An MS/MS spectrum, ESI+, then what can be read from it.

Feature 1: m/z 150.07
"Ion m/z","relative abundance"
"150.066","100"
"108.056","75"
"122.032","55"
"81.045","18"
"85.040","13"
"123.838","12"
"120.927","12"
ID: Unknown. RT = 5 s

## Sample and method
Species: Homo sapiens
Mass spectrometer: Q Exactive
Material: feces
Method: Q Exactive
Study: AMG SeedGrant
Keywords: fecal, American gut, uk gut
MassIVE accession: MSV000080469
